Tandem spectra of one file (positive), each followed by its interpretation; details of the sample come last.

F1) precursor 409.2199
97.0666  25 / 109.1029  24 C8H13+ / 121.1025  31 / 123.0432  28 / 123.0807  62 / 124.0872  100 / 125.0918  21 / 165.0909  22 C10H13O2+ / 351.1816  24 / 407.2041  24
Result: Ion formula probably C20H34NaO7+. This spectrum alone may not be enough to confirm it. RT = 676 s

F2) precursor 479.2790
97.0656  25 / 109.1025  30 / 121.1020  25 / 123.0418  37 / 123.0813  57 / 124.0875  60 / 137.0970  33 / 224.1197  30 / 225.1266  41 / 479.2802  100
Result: Small ions: 109.1025 C8H13+. Formula: undetermined. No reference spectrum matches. RT = 659 s

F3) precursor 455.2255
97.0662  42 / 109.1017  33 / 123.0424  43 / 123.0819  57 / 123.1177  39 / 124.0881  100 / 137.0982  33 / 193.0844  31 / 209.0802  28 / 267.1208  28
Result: Small ions: 123.1177 C9H15+, 109.1017 C8H13+, 97.0662 C6H9O+. Formula: undetermined. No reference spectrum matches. RT = 674 s

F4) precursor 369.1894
97.0654  23 C6H9O+ / 109.1019  33 C8H13+ / 111.0818  26 C7H11O+ / 121.1020  41 / 123.0446  26 / 123.0812  100 / 124.0874  34 / 137.0974  47 C9H13O+ / 179.0690  24 C8H12NaO3+ / 181.0863  38 C10H13O3+
Result: Ion formula probably C17H30NaO7+. This ion alone may not settle the call. RT = 669 s

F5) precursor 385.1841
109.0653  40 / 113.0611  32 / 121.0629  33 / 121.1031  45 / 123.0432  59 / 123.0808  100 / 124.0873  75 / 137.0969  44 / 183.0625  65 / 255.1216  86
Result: Small ions: 113.0611 C6H9O2+. Tentative formulas, best first: C17H30NaO8+ (100% of fragment height). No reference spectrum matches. RT = 678 s

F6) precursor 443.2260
109.1016  38 C8H13+ / 121.1014  45 / 123.0424  52 / 123.0820  86 / 124.0878  100 / 177.0896  29 C9H14NaO2+ / 181.0847  36 C8H14NaO3+ / 197.0765  32 / 237.1093  38 / 255.1191  28
Result: Ion formula probably C20H36NaO9+. This scan alone may not settle the call. RT = 658 s

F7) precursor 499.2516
97.0648  31 C6H9O+ / 123.0429  61 / 123.0815  100 / 124.0875  85 / 137.0576  34 / 137.0963  33 C9H13O+ / 179.1064  38 / 181.0836  30 C8H14NaO3+ / 255.1214  40 C11H20NaO5+ / 256.2291  45
Result: Ion formula probably C23H40NaO10+. RT = 664 s

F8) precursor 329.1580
97.0660  29 C6H9O+ / 109.0661  50 C7H9O+ / 121.1027  27 / 123.0426  33 / 123.0812  100 / 137.0958  25 C9H13O+ / 139.1123  25 C9H15O+ / 183.0646  28 C7H12NaO4+ / 255.1234  49 / 329.1559  26 C14H26NaO7+ (precursor)
Result: Ion formula probably C14H26NaO7+. This spectrum alone may not be enough to confirm it. RT = 674 s

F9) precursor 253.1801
95.0857  19 C7H11+ / 107.0873  26 C8H11+ / 109.1032  55 / 121.1022  28 / 123.0824  62 / 131.0871  22 C10H11+ / 137.0971  100 C9H13O+ / 139.0746  36 / 149.0963  23 C10H13O+ / 179.1075  26 C11H15O2+
Result: Likely formula C15H24O3 ([M+H]+, ion C15H25O3+). RT = 668 s

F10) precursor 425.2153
95.0873  20 / 97.0646  19 C6H9O+ / 109.0656  17 C7H9O+ / 123.0426  24 / 123.0815  39 / 123.1172  17 C9H15+ / 124.0877  100 / 137.0967  20 C9H13O+ / 181.0862  17 C10H13O3+ / 237.1104  27
Result: Ion formula probably C20H34NaO8+. This scan alone may not settle the call. RT = 679 s

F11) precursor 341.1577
95.0862  37 C7H11+ / 97.0652  26 C6H9O+ / 109.0649  36 C7H9O+ / 109.1022  37 C8H13+ / 121.1027  34 / 123.0812  100 / 123.1185  36 C9H15+ / 137.0966  58 C9H13O+ / 139.0762  31 C8H11O2+ / 209.0796  54
Result: Ion formula probably C15H26NaO7+. This spectrum alone may not be enough to confirm it. RT = 657 s

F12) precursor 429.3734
137.0972  5 C9H13O+ / 149.0968  8 C10H13O+ / 163.1127  10 C11H15O+ / 164.0839  17 C10H12O2+• / 165.0919  100 C10H13O2+ / 166.0954  11 / 177.0920  11 C11H13O2+ / 191.1077  10 C12H15O2+ / 205.1234  13 C13H17O2+ / 429.3734  7 C29H49O2+ (precursor)
Result: Likely formula C29H48O2 ([M+H]+, ion C29H49O2+). Likely class: Prenol lipids. RT = 657 s.
Possible structures for C29H48O2 [M+H]+ (probability): C=C(C)CCCC(C)CCCC(C)CCCC1(C)CCc2c(C)c(O)c(C)c(C)c2O1: 30%; C=C(C)C(CCC(C)CCCC(C)C)CCC1(C)CCc2c(C)c(O)c(C)c(C)c2O1: 3%; not listed: 67%

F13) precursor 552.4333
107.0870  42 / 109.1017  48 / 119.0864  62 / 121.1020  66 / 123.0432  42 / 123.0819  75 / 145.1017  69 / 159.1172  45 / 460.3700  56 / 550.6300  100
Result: Small ions: 159.1172 C12H15+, 145.1017 C11H13+, 119.0864 C9H11+, 109.1017 C8H13+, 107.0870 C8H11+. Formula: undetermined. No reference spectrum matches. RT = 664 s

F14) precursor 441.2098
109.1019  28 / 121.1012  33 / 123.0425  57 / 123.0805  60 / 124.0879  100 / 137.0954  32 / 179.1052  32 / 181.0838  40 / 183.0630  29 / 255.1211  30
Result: Small ions: 109.1019 C8H13+. Formula: undetermined. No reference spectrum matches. RT = 664 s

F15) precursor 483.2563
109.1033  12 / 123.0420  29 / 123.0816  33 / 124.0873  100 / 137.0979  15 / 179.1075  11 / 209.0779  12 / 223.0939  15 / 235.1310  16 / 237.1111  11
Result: Small ions: 137.0979 C9H13O+. Formula: undetermined. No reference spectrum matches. RT = 679 s

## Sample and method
Organism listed for the study: Homo sapiens
MS platform: maXis
Study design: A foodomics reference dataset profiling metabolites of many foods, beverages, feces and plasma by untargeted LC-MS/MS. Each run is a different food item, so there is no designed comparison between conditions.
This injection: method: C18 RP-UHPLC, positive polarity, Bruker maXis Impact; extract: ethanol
Data set: CIAO C18-LC-MS/MS Positive Polarity
